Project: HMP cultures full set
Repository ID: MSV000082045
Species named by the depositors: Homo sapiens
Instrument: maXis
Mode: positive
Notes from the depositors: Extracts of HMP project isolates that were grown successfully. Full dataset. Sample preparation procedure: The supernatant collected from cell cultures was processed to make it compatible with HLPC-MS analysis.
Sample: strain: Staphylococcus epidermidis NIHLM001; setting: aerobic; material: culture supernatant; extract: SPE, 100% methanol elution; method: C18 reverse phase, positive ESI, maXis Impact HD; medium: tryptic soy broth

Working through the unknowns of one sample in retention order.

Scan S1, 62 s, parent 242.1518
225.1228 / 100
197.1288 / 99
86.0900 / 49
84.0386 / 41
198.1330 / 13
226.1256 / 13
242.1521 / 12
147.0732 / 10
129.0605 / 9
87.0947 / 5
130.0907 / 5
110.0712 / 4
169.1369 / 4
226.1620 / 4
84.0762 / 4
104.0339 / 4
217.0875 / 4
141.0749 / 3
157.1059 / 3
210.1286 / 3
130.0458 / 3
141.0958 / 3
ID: [M+H]+ of C11H19N3O3; a weak lead is CC(C)CC1NC(=O)C(CCC(N)=O)NC1=O or something close to it. Class: Carboxylic acids and derivatives. A better scan would help confirm this.
Possible structures for C11H19N3O3 [M+H]+ (probability): 60% CC(C)CC1NC(=O)C(CCC(N)=O)NC1=O; 40% something else

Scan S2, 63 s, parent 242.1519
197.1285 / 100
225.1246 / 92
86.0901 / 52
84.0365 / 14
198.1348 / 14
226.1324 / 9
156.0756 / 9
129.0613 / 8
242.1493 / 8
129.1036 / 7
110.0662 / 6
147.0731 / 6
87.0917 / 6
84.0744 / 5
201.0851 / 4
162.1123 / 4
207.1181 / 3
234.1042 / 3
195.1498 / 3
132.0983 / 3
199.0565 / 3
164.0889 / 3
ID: Ion formula C11H20N3O3+; adduct and structure open. A better scan would help confirm this.

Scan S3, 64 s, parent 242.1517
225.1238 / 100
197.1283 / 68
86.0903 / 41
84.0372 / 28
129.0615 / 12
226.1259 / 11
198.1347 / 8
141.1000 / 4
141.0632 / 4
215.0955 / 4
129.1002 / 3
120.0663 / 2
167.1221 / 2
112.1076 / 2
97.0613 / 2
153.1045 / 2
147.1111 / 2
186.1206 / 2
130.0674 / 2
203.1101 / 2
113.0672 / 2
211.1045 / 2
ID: Tentative composition C11H20N3O3+. A better scan would help confirm this.

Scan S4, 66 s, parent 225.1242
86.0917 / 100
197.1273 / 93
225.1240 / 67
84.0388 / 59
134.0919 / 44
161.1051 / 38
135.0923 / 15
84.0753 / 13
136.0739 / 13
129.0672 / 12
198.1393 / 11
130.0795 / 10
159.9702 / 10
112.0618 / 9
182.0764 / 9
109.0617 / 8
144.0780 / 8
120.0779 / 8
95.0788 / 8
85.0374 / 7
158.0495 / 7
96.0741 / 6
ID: Tentative composition C11H17N2O3+. A better scan would help confirm this. Much of the strong signal is not assigned to this ion.

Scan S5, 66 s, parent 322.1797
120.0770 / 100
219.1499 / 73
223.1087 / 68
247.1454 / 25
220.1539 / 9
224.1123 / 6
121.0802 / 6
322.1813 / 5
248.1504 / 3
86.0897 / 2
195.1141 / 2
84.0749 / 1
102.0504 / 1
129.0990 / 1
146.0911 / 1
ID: Ion formula C21H24NO2+; adduct and structure open. May be an in-source fragment. Much of the strong signal is not assigned to this ion.

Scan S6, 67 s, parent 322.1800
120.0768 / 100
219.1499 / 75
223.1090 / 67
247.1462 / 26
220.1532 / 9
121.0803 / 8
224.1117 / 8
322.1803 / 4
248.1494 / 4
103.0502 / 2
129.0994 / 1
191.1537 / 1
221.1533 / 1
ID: Ion formula C21H24NO2+; adduct and structure open. May be an in-source fragment. Much of the strong signal is not assigned to this ion.

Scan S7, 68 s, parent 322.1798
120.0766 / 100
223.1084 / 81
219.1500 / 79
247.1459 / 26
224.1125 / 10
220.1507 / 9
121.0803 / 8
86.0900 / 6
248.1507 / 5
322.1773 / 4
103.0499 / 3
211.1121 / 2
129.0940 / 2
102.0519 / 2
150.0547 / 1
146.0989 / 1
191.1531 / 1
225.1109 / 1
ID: Ion formula C21H24NO2+; adduct and structure open. May be an in-source fragment. Much of the strong signal is not assigned to this ion.

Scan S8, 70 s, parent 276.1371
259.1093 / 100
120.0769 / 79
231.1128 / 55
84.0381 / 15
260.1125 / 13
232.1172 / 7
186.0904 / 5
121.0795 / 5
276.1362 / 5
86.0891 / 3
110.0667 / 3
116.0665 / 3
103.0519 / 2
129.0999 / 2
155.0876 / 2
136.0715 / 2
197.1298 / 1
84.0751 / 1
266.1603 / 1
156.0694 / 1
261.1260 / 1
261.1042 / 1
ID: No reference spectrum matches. Formula candidates: C12H23NO4P+ 0.41; C17H19NNaO+ 0.09. Losses from the precursor: NH3 to 259.1093.

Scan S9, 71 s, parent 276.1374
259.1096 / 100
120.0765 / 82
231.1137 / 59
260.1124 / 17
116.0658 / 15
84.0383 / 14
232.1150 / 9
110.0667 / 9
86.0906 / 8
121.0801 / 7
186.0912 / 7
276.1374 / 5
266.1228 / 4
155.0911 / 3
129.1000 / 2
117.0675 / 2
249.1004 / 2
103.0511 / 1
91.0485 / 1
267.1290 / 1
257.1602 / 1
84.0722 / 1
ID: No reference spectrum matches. Formula candidates: C11H22N3O3S+ 0.91. The first would be C11H21N3O3S as [M+H]+. Under C11H22N3O3S+: peaks explained: 259.1096 C11H19N2O3S+, 231.1137 C10H19N2O2S+, 120.0765 C3H10N3O2+. Losses from the precursor: NH3 to 259.1096.

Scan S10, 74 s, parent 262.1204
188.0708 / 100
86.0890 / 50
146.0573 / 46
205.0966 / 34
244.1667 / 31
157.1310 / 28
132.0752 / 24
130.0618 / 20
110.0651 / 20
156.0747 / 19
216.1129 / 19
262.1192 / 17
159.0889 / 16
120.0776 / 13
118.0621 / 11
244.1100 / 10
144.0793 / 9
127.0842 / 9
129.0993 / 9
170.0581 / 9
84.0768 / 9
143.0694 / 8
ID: Tentative composition C13H16N3O3+. A better scan would help confirm this.
Possible structures for C13H15N3O3 [M+H]+ (probability): 24% Glycyl-tryptophan, NCC(=O)NC(Cc1c[nH]c2ccccc12)C(=O)O; 76% something else

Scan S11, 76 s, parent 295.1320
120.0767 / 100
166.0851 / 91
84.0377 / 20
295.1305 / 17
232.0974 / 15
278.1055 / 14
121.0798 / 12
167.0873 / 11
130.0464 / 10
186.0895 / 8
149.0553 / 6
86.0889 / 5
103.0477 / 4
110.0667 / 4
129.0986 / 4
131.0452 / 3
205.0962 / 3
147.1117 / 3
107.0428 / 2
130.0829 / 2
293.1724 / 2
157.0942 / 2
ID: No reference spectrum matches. Formula candidates: C11H23N2O5S+ 0.53. The first would be C11H22N2O5S as [M+H]+. Losses from the precursor: NH3 to 278.1055.

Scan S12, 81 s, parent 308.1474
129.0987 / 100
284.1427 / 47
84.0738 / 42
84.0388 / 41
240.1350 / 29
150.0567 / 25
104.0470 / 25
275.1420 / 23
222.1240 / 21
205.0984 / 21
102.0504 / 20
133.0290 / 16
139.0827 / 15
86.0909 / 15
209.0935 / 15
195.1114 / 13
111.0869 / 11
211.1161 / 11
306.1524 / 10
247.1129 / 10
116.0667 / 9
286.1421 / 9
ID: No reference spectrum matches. Formula: undetermined.

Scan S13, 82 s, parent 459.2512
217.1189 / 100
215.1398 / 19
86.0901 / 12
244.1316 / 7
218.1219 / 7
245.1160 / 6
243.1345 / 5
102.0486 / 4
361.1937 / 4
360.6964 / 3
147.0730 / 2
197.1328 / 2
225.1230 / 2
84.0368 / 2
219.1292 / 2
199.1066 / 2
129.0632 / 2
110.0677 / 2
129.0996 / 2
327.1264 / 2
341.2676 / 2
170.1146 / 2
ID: Tentative composition C21H41NaO7P+. The call may need more than this one scan.

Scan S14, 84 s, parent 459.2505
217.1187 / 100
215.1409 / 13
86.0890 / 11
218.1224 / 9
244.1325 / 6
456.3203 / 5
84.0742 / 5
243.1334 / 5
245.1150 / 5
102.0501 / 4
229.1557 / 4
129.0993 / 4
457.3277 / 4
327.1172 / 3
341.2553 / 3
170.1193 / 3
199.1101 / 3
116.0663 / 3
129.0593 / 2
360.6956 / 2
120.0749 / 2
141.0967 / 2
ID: Tentative composition C21H41NaO7P+. The call may need more than this one scan.

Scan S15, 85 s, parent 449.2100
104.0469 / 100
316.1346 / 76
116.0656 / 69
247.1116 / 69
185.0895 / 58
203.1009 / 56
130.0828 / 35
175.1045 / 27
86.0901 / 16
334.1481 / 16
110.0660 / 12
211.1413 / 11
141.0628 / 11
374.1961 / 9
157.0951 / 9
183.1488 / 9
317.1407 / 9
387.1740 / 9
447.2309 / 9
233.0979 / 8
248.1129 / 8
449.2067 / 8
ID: [M+H]+ of C18H32N4O7S; a weak lead is CSCCC(NC(=O)C(NC(=O)C(N)C(C)O)C(C)O)C(=O)N1CCCC1C(=O)O or something close to it. Class: Carboxylic acids and derivatives.
Possible structures for C18H32N4O7S [M+H]+ (probability): 57% CSCCC(NC(=O)C(NC(=O)C(N)C(C)O)C(C)O)C(=O)N1CCCC1C(=O)O; 43% something else

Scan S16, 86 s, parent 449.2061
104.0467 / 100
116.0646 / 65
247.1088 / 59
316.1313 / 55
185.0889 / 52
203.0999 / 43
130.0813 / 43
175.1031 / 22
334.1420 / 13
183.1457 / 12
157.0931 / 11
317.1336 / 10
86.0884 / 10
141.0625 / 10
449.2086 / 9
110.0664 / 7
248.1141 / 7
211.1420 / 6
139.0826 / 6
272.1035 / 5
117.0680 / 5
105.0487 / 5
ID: Main product ions: 316.1313 C13H22N3O4S+, 247.1088 C10H19N2O3S+. [M+H]+ of C18H32N4O7S; a weak lead is CSCCC(NC(=O)C(NC(=O)C(N)C(C)O)C(C)O)C(=O)N1CCCC1C(=O)O or something close to it.
Possible structures for C18H32N4O7S [M+H]+ (probability): 57% CSCCC(NC(=O)C(NC(=O)C(N)C(C)O)C(C)O)C(=O)N1CCCC1C(=O)O; 43% something else

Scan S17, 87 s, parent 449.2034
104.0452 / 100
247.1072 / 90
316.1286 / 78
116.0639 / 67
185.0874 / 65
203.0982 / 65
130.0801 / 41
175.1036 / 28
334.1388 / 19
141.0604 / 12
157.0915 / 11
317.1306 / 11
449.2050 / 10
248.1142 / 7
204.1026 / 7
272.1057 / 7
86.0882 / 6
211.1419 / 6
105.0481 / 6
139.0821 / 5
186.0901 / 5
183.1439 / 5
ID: [M+H]+ of C18H32N4O7S; a weak lead is CSCCC(NC(=O)C(NC(=O)C(N)C(C)O)C(C)O)C(=O)N1CCCC1C(=O)O or something close to it. Class: Carboxylic acids and derivatives.
Possible structures for C18H32N4O7S [M+H]+ (probability): 58% CSCCC(NC(=O)C(NC(=O)C(N)C(C)O)C(C)O)C(=O)N1CCCC1C(=O)O; 42% something else

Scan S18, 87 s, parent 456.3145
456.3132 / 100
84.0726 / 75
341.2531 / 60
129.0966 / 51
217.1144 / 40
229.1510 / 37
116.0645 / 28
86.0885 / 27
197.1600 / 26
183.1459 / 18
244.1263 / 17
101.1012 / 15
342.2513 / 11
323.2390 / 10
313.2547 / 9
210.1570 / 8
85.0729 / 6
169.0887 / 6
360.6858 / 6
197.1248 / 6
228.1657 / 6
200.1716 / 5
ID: Likely formula C22H41N5O5 ([M+H]+, ion C22H42N5O5+). Much of the strong signal is not assigned to this ion.

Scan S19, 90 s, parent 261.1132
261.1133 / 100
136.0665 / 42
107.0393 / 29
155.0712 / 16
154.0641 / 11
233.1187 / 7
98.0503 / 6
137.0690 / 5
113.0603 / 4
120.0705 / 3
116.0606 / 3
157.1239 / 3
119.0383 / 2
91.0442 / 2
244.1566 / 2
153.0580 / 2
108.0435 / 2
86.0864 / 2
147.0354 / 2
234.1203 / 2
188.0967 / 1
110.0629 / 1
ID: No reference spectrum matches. Formula: undetermined. Losses from the precursor: CO to 233.1187. Low-mass fragments fit 113.0603 C6H9O2+.

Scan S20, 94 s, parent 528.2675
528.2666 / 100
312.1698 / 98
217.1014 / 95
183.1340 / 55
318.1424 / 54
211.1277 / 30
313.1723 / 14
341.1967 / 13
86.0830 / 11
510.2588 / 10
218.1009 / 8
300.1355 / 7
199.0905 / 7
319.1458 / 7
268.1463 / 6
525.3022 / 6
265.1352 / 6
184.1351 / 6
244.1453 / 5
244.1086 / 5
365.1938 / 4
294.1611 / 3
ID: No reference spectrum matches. Formula candidates: C26H39N3NaO7+ 0.08.

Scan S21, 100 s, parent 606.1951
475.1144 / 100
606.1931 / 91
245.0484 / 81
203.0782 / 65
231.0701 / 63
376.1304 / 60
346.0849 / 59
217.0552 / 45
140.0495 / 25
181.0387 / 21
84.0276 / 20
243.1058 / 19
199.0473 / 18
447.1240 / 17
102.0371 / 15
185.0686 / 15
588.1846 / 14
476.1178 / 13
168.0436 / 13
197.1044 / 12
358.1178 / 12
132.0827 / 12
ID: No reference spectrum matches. Formula candidates: C32H32NO11+ 0.59. The first would be C32H31NO11 as [M+H]+. Losses from the precursor: H2O to 588.1846.

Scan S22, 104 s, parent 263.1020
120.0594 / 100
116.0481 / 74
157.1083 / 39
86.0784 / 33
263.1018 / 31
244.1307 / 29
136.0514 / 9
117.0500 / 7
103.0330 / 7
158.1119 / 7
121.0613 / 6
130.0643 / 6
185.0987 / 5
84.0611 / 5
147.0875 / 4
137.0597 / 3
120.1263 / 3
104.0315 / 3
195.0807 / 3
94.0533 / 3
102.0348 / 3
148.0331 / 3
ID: Tentative composition C13H15N2O4+. A better scan would help confirm this. Much of the strong signal is not assigned to this ion.
